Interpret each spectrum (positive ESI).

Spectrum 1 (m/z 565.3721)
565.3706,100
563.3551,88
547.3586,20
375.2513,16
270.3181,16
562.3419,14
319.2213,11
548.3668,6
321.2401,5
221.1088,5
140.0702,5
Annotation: Main product ions: 547.3586 C30H52NaO7+, 375.2513 C21H36NaO4+, 321.2401 C18H34NaO3+. Best ion formula, uncertain: C30H54NaO8+. Retention 472 s.

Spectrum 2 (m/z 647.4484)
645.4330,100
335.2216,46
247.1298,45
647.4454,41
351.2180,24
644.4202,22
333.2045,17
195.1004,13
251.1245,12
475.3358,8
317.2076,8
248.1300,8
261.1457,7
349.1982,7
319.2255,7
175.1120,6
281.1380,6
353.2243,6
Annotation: Best ion formula, uncertain: C36H64NaO8+. This ion alone may not settle the call. Retention 495 s.

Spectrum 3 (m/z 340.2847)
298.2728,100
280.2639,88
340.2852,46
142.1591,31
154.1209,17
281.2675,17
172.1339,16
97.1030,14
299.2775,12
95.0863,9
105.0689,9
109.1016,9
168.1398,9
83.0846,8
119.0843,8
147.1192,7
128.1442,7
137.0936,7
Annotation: Ion formula C20H38NO3+; adduct and structure open. This scan alone may not settle the call. Retention 477 s.

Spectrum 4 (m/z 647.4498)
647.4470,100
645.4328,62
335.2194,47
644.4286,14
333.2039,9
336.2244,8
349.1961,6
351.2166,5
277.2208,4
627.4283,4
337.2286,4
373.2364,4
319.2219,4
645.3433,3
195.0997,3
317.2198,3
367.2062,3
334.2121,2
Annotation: Best ion formula, uncertain: C36H64NaO8+. This ion alone may not settle the call. Retention 470 s.

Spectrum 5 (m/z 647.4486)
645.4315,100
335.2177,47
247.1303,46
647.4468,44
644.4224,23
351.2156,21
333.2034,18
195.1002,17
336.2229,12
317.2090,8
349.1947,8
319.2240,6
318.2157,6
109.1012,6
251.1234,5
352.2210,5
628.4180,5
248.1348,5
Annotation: Best ion formula, uncertain: C36H64NaO8+. The call may need more than this one scan. Retention 493 s.

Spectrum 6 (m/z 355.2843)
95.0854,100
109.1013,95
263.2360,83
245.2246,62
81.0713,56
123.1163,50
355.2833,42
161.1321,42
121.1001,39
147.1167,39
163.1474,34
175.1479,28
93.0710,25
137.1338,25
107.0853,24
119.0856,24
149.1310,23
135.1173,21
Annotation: Assigned ions: 263.2360 C18H31O+, 123.1163 C9H15+, 109.1013 C8H13+, 95.0854 C7H11+. C21H39O4+; most likely C21H38O4 as [M+H]+. No structure assigned. Retention 489 s.

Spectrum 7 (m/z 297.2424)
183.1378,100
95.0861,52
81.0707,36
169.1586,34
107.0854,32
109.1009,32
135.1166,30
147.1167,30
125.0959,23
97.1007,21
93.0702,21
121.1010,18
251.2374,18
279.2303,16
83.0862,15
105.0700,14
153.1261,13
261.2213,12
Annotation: Assigned ions: 183.1378 C11H19O2+, 169.1586 C11H21O+, 109.1009 C8H13+, 107.0854 C8H11+, 95.0861 C7H11+, 81.0707 C6H9+. C18H33O3+; most likely C18H32O3 as [M+H]+. No structure assigned. Retention 454 s.

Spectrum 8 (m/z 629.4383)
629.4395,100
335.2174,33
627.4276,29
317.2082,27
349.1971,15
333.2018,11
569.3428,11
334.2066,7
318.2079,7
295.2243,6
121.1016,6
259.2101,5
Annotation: Peaks explained: 349.1971 C18H30NaO5+, 317.2082 C18H30NaO3+, 295.2243 C16H32NaO3+, 121.1016 C9H13+. Best ion formula, uncertain: C36H62NaO7+. Retention 529 s.

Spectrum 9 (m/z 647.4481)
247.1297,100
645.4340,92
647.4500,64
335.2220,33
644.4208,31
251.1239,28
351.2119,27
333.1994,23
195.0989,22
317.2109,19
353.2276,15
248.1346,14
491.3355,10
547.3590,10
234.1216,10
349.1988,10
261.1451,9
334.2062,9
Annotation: Best ion formula, uncertain: C36H64NaO8+. The call may need more than this one scan. Retention 496 s.

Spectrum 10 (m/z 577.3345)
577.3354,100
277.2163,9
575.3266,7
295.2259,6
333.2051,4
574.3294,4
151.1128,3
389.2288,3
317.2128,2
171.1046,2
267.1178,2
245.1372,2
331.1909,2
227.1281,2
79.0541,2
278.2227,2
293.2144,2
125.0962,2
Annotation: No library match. No formula scored well. By mass alone: 125.0962 C8H13O+, 79.0541 C6H7+. Retention 442 s.

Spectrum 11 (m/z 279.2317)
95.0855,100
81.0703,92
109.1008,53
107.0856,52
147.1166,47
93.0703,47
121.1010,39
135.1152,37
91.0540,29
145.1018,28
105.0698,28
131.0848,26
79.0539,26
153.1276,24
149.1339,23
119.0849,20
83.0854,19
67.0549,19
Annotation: Main product ions: 95.0855 C7H11+, 81.0703 C6H9+. Probably FA 18:3, C18H30O2, as [M+H]+. Retention 455 s.

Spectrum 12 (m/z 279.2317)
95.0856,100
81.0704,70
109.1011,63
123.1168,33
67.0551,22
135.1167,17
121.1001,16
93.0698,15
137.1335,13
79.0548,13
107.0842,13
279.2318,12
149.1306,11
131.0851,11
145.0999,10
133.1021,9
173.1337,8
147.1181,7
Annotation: Assigned ions: 109.1011 C8H13+, 95.0856 C7H11+, 81.0704 C6H9+. Probably FA 18:3, C18H30O2, as [M+H]+. Retention 490 s.

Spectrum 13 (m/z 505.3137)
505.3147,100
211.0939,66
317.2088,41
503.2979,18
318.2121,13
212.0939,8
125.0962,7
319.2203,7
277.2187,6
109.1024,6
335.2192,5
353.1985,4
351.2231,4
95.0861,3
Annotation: Main product ions: 335.2192 C18H32NaO4+, 317.2088 C18H30NaO3+, 211.0939 C9H16NaO4+, 125.0962 C8H13O+. Best ion formula, uncertain: C27H46NaO7+. Retention 451 s.

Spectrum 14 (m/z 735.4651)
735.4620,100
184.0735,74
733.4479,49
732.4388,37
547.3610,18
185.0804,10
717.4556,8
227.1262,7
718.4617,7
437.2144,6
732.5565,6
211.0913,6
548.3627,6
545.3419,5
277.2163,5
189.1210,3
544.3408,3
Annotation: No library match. No formula scored well. Precursor loses H2O to 717.4556. Retention 503 s.

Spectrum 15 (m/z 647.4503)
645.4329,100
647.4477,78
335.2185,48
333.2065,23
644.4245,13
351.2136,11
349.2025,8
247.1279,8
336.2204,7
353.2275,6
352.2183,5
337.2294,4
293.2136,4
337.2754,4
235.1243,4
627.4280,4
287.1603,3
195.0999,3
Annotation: Best ion formula, uncertain: C36H64NaO8+. The call may need more than this one scan. Retention 487 s.

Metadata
Source given for the study: food metagenome
MS platform: maXis
Extract: ethanol-water (19:1)
Setting: solid material, frozen
Method: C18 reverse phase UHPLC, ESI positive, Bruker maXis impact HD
Food category: food_source_complex
Material: Grain_mixtures_zoo_foods_soy_base
Study: GFOP - Food - Beverage - Data set 1
Accession: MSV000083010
